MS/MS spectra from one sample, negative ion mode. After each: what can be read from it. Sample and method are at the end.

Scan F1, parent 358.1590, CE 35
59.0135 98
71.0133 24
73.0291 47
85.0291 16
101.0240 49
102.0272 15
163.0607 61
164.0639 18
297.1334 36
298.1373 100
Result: Composition C17H25O8-; not identified further. The selected precursor is its M+1 isotope peak. Retention time: 81 s.

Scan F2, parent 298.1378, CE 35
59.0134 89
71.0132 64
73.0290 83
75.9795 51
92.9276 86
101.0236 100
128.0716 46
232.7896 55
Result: C15H21O6-; most likely C15H22O6 as [M-H]-. No structure assigned. The selected precursor is its M+1 isotope peak. Retention time: 81 s.

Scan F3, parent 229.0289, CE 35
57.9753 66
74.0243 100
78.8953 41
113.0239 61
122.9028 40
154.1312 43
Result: Best ion formula, uncertain: C8H9N2O4S-. Retention time: 82 s.
Peaks: 57.9753 CNS- (C7H9NO4 lost); 74.0243 C2H4NO2- (C6H5NO2S lost); 113.0239 C5H5O3- (C3H4N2OS lost)

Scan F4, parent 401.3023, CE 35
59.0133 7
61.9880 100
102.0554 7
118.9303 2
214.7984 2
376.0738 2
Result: Candidate ion formulas, none certain: C21H41N2O5-, score 0.90. Assuming C21H41N2O5-: main product ions: 102.0554 C4H8NO2-, 59.0133 C2H3O2-. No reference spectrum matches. The spectrum may be mixed. Retention time: 82 s.

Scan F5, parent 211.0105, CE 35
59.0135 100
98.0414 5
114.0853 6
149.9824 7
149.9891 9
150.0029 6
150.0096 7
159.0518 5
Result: Best ion formula, uncertain: C6H11O4S2-. This scan alone may not settle the call. Retention time: 83 s.
Peaks: 59.0135 C2H3O2- (C4H8O2S2 lost)

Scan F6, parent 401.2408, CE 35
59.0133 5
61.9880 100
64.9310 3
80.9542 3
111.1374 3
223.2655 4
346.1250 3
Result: Candidate ion formulas, none certain: C18H33N4O6-, score 0.66. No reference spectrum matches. Retention time: 84 s.

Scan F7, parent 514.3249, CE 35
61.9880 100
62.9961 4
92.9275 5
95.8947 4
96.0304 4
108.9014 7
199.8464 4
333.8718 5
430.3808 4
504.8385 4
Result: Candidate ion formulas, none certain: C23H48NO11-, score 0.15. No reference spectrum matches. Retention time: 84 s.

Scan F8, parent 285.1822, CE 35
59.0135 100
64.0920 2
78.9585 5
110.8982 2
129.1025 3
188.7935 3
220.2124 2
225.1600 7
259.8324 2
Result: Best ion formula, uncertain: C14H25N2O4-. Retention time: 86 s.
Peaks: 59.0135 C2H3O2-; 225.1600 C12H21N2O2- (C2H4O2 lost)

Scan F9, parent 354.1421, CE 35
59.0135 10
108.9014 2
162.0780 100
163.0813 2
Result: C14H20N5O6-; most likely C12H17N5O4 as [M+CH3COO]-. No structure assigned. Retention time: 88 s.
Peaks: 59.0135 C2H3O2-; 162.0780 C7H8N5- (C7H12O6 lost)
Candidates for C12H17N5O4 [M+CH3COO]-, with the chance of each: 18% N6,N6-Dimethyladenosine, CN(C)c1ncnc2c1ncn2C1OC(CO)C(O)C1O; 4% n6-ethyladenosine, CCNc1ncnc2c1ncn2C1OC(CO)C(O)C1O; 78% something else

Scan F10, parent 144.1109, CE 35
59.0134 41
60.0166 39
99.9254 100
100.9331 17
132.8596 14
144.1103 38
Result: Composition C8H15O2-; not identified further. The selected precursor is its M+1 isotope peak. The spectrum may be mixed. Retention time: 89 s.

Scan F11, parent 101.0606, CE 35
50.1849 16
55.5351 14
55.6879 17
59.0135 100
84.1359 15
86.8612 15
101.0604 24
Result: C5H9O2-; most likely C5H10O2 as [M-H]-. No structure assigned. This scan alone may not settle the call. Retention time: 93 s.
Peaks: 59.0135 C2H3O2- (C3H6 lost); 101.0604 C5H9O2- precursor

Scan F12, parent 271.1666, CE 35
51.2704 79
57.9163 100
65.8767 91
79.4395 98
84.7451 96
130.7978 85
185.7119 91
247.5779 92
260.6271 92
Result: Composition C13H23N2O4-; not identified further. This scan alone may not settle the call. Much of the strong signal is not assigned to this ion. Retention time: 93 s.

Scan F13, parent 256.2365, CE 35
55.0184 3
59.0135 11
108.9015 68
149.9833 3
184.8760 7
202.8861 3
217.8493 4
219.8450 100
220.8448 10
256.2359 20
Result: Composition C16H31O2-; not identified further. The selected precursor is its M+1 isotope peak. The spectrum may be mixed. Retention time: 93 s.

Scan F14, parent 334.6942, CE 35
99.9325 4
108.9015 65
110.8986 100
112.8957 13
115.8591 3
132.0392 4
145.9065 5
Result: Likely inorganic or metal-containing ion. Retention time: 96 s.

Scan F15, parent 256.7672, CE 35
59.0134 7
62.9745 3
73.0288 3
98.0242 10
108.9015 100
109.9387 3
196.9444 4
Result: Likely inorganic or metal-containing ion. Retention time: 97 s.

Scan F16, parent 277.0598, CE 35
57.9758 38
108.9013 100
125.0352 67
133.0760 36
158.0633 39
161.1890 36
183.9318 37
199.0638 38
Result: Best ion formula, uncertain: C10H14ClN2O5-. Much of the strong signal is not assigned to this ion. Retention time: 97 s.

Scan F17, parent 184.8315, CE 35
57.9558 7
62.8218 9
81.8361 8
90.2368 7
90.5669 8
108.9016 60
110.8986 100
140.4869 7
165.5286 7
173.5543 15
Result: Likely inorganic or metal-containing ion. This scan alone may not settle the call. Retention time: 98 s.

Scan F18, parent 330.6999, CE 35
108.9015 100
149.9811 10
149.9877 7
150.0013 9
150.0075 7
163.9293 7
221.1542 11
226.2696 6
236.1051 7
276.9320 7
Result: Likely inorganic or metal-containing ion. The spectrum may be mixed. Retention time: 99 s.

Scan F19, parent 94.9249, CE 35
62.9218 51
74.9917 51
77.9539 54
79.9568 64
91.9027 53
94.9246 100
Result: Likely inorganic or metal-containing ion. Retention time: 101 s.

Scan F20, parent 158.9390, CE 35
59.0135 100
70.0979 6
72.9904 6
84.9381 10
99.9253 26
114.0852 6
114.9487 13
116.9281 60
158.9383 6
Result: Likely inorganic or metal-containing ion. This scan alone may not settle the call. Retention time: 102 s.

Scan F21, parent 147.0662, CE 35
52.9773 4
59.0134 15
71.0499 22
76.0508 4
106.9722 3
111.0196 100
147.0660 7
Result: Composition C6H11O4-; not identified further. This scan alone may not settle the call. Much of the strong signal is not assigned to this ion. The spectrum may be mixed. Retention time: 105 s.

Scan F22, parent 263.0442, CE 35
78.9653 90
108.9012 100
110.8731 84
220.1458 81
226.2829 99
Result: Likely inorganic or metal-containing ion. Retention time: 109 s.

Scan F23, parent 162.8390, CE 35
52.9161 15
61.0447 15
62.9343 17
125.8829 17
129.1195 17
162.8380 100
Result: Likely inorganic or metal-containing ion. Retention time: 110 s.

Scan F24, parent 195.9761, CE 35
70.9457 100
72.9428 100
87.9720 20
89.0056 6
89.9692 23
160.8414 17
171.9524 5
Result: Likely inorganic or metal-containing ion. Retention time: 121 s.

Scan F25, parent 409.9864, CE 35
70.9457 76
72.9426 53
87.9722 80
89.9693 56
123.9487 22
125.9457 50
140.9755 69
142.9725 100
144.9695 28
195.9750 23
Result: Likely inorganic or metal-containing ion. The spectrum may be mixed. Retention time: 127 s.

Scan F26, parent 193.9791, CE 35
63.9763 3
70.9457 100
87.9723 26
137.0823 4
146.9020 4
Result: Likely inorganic or metal-containing ion. Retention time: 128 s.

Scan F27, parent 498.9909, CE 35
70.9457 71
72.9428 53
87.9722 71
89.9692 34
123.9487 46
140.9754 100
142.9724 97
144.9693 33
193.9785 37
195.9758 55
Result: Likely inorganic or metal-containing ion. The spectrum may be mixed. Retention time: 130 s.

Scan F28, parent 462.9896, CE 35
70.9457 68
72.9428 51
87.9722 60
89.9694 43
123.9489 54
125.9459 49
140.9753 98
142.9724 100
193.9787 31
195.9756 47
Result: Likely inorganic or metal-containing ion. Retention time: 134 s.

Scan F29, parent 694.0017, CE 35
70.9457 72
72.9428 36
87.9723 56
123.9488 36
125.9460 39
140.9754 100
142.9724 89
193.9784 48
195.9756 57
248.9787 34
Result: Likely inorganic or metal-containing ion. The spectrum may be mixed. Retention time: 139 s.

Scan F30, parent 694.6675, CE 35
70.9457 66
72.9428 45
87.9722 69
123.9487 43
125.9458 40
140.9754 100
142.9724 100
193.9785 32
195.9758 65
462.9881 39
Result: Likely inorganic or metal-containing ion. The spectrum may be mixed. Retention time: 141 s.

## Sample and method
Organism or sample type: Vibrio cholerae
Instrument: Thermo Fusion Orbitrap
Study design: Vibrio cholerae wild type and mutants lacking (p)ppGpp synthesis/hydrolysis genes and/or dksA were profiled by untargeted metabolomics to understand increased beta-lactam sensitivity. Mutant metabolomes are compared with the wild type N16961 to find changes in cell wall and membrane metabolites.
Strain: N16961 background
Method: hilic neg
Material: bacterial cells
This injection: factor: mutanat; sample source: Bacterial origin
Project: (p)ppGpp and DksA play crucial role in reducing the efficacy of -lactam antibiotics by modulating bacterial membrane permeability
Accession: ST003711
